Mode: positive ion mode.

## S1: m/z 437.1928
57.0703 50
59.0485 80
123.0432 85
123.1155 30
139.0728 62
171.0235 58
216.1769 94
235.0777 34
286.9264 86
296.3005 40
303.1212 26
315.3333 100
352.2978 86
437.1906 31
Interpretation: Ion formula probably C24H30NaO6+. A better scan would help confirm this. RT = 6.4 min

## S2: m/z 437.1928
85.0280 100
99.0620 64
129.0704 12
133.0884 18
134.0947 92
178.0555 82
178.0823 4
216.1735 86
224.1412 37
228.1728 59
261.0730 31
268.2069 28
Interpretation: Ion formula probably C24H30NaO6+. A better scan would help confirm this. RT = 6.4 min

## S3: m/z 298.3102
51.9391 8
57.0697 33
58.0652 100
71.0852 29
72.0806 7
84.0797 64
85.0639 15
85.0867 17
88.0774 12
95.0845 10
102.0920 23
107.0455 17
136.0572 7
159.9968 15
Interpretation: The ion is C19H40NO+. A better scan would help confirm this. RT = 6.4 min.
Chance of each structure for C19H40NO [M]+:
  dimethyl-(oxiran-2-ylmethyl)-tetradecylazanium, CCCCCCCCCCCCCC[N+](C)(C)CC1CO1 12%
  other 88%
Peak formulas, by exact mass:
  57.0697 C4H9+
  58.0652 C3H8N+
  71.0852 C5H11+
  72.0806 C4H10N+
  85.0639 C5H9O+
  102.0920 C5H12NO+

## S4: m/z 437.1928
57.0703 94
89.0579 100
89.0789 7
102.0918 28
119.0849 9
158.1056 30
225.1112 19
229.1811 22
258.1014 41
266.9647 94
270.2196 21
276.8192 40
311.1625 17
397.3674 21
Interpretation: Ion formula probably C24H30NaO6+. A better scan would help confirm this. RT = 6.4 min

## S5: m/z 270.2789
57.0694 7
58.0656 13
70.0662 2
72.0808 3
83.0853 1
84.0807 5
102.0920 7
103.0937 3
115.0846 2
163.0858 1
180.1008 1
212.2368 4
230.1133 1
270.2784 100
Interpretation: Likely formula C17H36NO ([M]+, ion C17H36NO+). RT = 6.4 min.
Chance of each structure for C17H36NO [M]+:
  dodecyl-[(E)-3-hydroxyprop-1-enyl]-dimethylazanium, CCCCCCCCCCCC[N+](C)(C)C=CCO 27%
  dodecyl-dimethyl-(oxiran-2-ylmethyl)azanium, CCCCCCCCCCCC[N+](C)(C)CC1CO1 10%
  dodecyl-dimethyl-(2-oxopropyl)azanium, CCCCCCCCCCCC[N+](C)(C)CC(C)=O 4%
  other 59%
Peak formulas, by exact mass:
  57.0694 C4H9+
  58.0656 C3H8N+
  72.0808 C4H10N+
  83.0853 C6H11+
  84.0807 C5H10N+
  102.0920 C5H12NO+
  212.2368 C14H30N+ (C3H6O lost)
  270.2784 C17H36NO+ precursor

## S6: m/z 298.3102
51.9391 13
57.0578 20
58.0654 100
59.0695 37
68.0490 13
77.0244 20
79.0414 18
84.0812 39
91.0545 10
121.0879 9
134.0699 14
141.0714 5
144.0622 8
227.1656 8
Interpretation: Likely formula C19H39NO ([M+H]+, ion C19H40NO+). RT = 6.5 min.
Chance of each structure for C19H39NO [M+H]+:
  Tridemorph, CCCCCCCCCCCCCN1CC(C)OC(C)C1 11%
  4-decoxy-2,2,6,6-tetramethylpiperidine, CCCCCCCCCCOC1CC(C)(C)NC(C)(C)C1 4%
  other 85%
Peak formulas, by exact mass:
  58.0654 C3H8N+
  68.0490 C4H6N+
  84.0812 C5H10N+

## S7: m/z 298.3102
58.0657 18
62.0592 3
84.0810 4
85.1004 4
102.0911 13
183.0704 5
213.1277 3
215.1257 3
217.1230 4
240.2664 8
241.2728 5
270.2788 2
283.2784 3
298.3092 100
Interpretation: Likely formula C19H39NO ([M+H]+, ion C19H40NO+). RT = 6.5 min.
Peak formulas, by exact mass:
  58.0657 C3H8N+
  62.0592 C2H8NO+
  84.0810 C5H10N+
  85.1004 C6H13+
  102.0911 C5H12NO+
  270.2788 C17H36NO+ (C2H4 lost)
  298.3092 C19H40NO+ precursor

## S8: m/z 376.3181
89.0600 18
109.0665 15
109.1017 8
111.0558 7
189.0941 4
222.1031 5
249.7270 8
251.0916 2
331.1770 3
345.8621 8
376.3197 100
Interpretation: Ion formula probably C22H43NNaO2+. This ion alone may not settle the call. RT = 6.5 min

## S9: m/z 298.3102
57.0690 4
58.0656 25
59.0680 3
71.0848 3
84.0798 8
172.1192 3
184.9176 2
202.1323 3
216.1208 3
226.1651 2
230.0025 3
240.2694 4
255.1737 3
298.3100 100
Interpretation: Likely formula C19H39NO ([M+H]+, ion C19H40NO+). RT = 6.5 min.
Chance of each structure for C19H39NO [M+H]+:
  Tridemorph, CCCCCCCCCCCCCN1CC(C)OC(C)C1 7%
  1-(hexadec-1-enylamino)propan-1-ol, CCCCCCCCCCCCCCC=CNC(O)CC 4%
  other 89%
Peak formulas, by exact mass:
  57.0690 C4H9+
  58.0656 C3H8N+
  71.0848 C5H11+
  84.0798 C5H10N+
  240.2694 C16H34N+ (C3H6O lost)
  298.3100 C19H40NO+ precursor

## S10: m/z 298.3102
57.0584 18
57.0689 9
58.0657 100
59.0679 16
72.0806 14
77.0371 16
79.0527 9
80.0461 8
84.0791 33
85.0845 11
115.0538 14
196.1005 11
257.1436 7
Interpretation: The ion is C19H40NO+. A better scan would help confirm this. RT = 6.5 min

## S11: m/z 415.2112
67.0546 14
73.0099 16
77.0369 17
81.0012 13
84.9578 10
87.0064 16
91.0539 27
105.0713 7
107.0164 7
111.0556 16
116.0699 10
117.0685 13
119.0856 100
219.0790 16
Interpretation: Ion formula probably C24H31O6+. RT = 6.5 min.
Peak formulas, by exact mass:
  67.0546 C5H7+
  91.0539 C7H7+
  119.0856 C9H11+

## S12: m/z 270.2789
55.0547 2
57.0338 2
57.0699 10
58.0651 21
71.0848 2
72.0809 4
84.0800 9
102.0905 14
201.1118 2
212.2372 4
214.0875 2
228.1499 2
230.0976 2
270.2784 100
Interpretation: Likely formula C17H36NO ([M]+, ion C17H36NO+). RT = 6.5 min.
Chance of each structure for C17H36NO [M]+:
  dodecyl-[(E)-3-hydroxyprop-1-enyl]-dimethylazanium, CCCCCCCCCCCC[N+](C)(C)C=CCO 27%
  dodecyl-dimethyl-(oxiran-2-ylmethyl)azanium, CCCCCCCCCCCC[N+](C)(C)CC1CO1 10%
  dodecyl-dimethyl-(2-oxopropyl)azanium, CCCCCCCCCCCC[N+](C)(C)CC(C)=O 4%
  other 59%
Peak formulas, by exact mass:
  55.0547 C4H7+
  57.0338 C3H5O+
  57.0699 C4H9+
  58.0651 C3H8N+
  71.0848 C5H11+
  72.0809 C4H10N+
  84.0800 C5H10N+
  102.0905 C5H12NO+
  212.2372 C14H30N+ (C3H6O lost)
  270.2784 C17H36NO+ precursor

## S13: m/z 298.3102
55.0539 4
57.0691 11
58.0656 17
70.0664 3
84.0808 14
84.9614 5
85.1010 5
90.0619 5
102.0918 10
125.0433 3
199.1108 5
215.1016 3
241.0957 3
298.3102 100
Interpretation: Likely formula C19H39NO ([M+H]+, ion C19H40NO+). RT = 6.5 min.
Peak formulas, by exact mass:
  55.0539 C4H7+
  57.0691 C4H9+
  58.0656 C3H8N+
  84.0808 C5H10N+
  85.1010 C6H13+
  102.0918 C5H12NO+
  298.3102 C19H40NO+ precursor

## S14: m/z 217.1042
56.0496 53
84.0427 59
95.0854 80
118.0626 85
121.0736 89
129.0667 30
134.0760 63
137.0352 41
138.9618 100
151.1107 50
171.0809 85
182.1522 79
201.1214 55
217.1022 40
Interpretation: Fragments with one fitting formula: 56.0496 C3H6N+. RT = 6.5 min

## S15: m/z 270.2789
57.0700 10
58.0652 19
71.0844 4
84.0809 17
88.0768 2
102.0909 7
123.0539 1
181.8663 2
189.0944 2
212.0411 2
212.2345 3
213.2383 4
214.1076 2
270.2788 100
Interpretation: The ion is C17H36NO+. A better scan would help confirm this. RT = 6.5 min.
Peak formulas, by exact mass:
  57.0700 C4H9+
  58.0652 C3H8N+
  84.0809 C5H10N+
  102.0909 C5H12NO+
  270.2788 C17H36NO+ precursor

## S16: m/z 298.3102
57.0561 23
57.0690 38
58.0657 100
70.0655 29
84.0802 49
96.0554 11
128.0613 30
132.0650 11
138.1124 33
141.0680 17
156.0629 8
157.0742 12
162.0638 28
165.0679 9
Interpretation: Likely formula C19H39NO ([M+H]+, ion C19H40NO+). RT = 6.5 min.
Chance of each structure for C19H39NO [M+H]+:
  Tridemorph, CCCCCCCCCCCCCN1CC(C)OC(C)C1 44%
  other 56%
Peak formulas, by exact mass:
  57.0690 C4H9+
  58.0657 C3H8N+
  70.0655 C4H8N+
  84.0802 C5H10N+

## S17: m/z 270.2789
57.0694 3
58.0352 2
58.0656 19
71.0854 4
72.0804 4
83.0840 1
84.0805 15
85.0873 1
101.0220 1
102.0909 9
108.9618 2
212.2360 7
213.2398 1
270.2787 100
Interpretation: Likely formula C17H36NO ([M]+, ion C17H36NO+). RT = 6.5 min.
Chance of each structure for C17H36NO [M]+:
  dodecyl-[(E)-3-hydroxyprop-1-enyl]-dimethylazanium, CCCCCCCCCCCC[N+](C)(C)C=CCO 27%
  dodecyl-dimethyl-(oxiran-2-ylmethyl)azanium, CCCCCCCCCCCC[N+](C)(C)CC1CO1 10%
  dodecyl-dimethyl-(2-oxopropyl)azanium, CCCCCCCCCCCC[N+](C)(C)CC(C)=O 4%
  other 59%
Peak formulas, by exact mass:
  57.0694 C4H9+
  58.0656 C3H8N+
  71.0854 C5H11+
  72.0804 C4H10N+
  84.0805 C5H10N+
  102.0909 C5H12NO+
  212.2360 C14H30N+ (C3H6O lost)
  270.2787 C17H36NO+ precursor

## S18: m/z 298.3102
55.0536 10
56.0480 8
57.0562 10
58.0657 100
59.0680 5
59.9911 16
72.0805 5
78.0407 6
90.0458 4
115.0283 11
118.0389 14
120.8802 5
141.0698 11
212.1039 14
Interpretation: Likely formula C19H39NO ([M+H]+, ion C19H40NO+). A better scan would help confirm this. RT = 6.6 min.
Peak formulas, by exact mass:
  55.0536 C4H7+
  58.0657 C3H8N+
  72.0805 C4H10N+

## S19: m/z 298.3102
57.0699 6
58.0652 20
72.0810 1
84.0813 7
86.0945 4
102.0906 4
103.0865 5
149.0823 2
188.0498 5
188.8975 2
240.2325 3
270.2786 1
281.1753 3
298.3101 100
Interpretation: Likely formula C19H39NO ([M+H]+, ion C19H40NO+). RT = 6.6 min.
Chance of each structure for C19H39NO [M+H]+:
  Tridemorph, CCCCCCCCCCCCCN1CC(C)OC(C)C1 11%
  other 89%
Peak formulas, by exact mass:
  57.0699 C4H9+
  58.0652 C3H8N+
  72.0810 C4H10N+
  84.0813 C5H10N+
  102.0906 C5H12NO+
  240.2325 C15H30NO+ (C4H10 lost)
  270.2786 C17H36NO+ (C2H4 lost)
  298.3101 C19H40NO+ precursor

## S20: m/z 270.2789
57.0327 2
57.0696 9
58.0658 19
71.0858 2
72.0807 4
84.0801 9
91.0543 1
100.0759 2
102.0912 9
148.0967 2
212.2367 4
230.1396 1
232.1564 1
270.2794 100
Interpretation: Likely formula C17H36NO ([M]+, ion C17H36NO+). RT = 6.6 min.
Chance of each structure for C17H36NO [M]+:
  dodecyl-[(E)-3-hydroxyprop-1-enyl]-dimethylazanium, CCCCCCCCCCCC[N+](C)(C)C=CCO 27%
  dodecyl-dimethyl-(oxiran-2-ylmethyl)azanium, CCCCCCCCCCCC[N+](C)(C)CC1CO1 10%
  dodecyl-dimethyl-(2-oxopropyl)azanium, CCCCCCCCCCCC[N+](C)(C)CC(C)=O 4%
  other 59%
Peak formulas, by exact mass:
  57.0327 C3H5O+
  57.0696 C4H9+
  58.0658 C3H8N+
  71.0858 C5H11+
  72.0807 C4H10N+
  84.0801 C5H10N+
  100.0759 C5H10NO+
  102.0912 C5H12NO+
  212.2367 C14H30N+ (C3H6O lost)
  270.2794 C17H36NO+ precursor

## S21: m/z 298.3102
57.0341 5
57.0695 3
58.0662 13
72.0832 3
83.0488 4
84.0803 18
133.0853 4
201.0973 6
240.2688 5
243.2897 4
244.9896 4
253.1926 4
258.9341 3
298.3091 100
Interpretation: Likely formula C19H39NO ([M+H]+, ion C19H40NO+). RT = 6.6 min

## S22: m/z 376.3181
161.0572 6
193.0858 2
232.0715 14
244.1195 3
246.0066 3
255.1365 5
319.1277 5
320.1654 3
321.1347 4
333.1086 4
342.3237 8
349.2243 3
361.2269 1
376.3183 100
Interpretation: The ion is C22H43NNaO2+. This ion alone may not settle the call. RT = 6.6 min

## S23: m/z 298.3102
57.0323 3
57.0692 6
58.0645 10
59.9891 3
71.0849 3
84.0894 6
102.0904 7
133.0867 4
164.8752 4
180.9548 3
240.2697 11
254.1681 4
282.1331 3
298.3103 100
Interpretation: Likely formula C19H39NO ([M+H]+, ion C19H40NO+). RT = 6.6 min

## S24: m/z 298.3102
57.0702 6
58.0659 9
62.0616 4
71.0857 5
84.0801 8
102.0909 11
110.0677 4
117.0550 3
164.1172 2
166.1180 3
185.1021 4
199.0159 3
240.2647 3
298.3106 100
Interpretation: The ion is C19H40NO+. A better scan would help confirm this. RT = 6.6 min.
Chance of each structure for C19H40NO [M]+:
  dimethyl-(oxiran-2-ylmethyl)-tetradecylazanium, CCCCCCCCCCCCCC[N+](C)(C)CC1CO1 12%
  other 88%
Peak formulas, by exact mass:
  57.0702 C4H9+
  58.0659 C3H8N+
  71.0857 C5H11+
  84.0801 C5H10N+
  102.0909 C5H12NO+
  298.3106 C19H40NO+ precursor

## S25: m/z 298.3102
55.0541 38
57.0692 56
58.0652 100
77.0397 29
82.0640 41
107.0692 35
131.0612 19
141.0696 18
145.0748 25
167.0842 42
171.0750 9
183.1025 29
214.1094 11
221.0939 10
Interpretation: Likely formula C19H39NO ([M+H]+, ion C19H40NO+). RT = 6.6 min

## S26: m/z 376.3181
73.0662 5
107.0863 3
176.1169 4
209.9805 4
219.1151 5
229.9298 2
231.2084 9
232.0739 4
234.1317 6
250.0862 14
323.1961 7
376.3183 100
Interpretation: Ion formula probably C22H43NNaO2+. This ion alone may not settle the call. RT = 6.6 min

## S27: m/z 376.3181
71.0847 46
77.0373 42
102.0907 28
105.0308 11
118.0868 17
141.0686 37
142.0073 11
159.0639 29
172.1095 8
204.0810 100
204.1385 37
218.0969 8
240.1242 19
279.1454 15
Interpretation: Ion formula probably C22H43NNaO2+. This ion alone may not settle the call. RT = 6.7 min

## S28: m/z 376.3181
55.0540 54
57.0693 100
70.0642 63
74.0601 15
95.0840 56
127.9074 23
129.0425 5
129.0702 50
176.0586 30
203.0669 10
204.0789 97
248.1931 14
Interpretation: Ion formula probably C22H43NNaO2+. This ion alone may not settle the call. RT = 6.7 min.
Peak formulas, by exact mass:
  55.0540 C4H7+
  57.0693 C4H9+
  70.0642 C4H8N+
  74.0601 C3H8NO+

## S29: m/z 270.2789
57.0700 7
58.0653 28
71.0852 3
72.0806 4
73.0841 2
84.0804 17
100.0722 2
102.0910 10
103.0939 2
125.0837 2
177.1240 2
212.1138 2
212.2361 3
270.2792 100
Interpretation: Likely formula C17H36NO ([M]+, ion C17H36NO+). RT = 6.7 min.
Chance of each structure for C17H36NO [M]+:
  dodecyl-[(E)-3-hydroxyprop-1-enyl]-dimethylazanium, CCCCCCCCCCCC[N+](C)(C)C=CCO 27%
  dodecyl-dimethyl-(oxiran-2-ylmethyl)azanium, CCCCCCCCCCCC[N+](C)(C)CC1CO1 10%
  dodecyl-dimethyl-(2-oxopropyl)azanium, CCCCCCCCCCCC[N+](C)(C)CC(C)=O 4%
  other 59%
Peak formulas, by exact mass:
  57.0700 C4H9+
  58.0653 C3H8N+
  71.0852 C5H11+
  72.0806 C4H10N+
  84.0804 C5H10N+
  102.0910 C5H12NO+
  212.2361 C14H30N+ (C3H6O lost)
  270.2792 C17H36NO+ precursor

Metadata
Instrument: 6545 Q-TOF LC/MS
Method: Agilent 6545 Q-TOF LC/MS
Run type: blank
Study: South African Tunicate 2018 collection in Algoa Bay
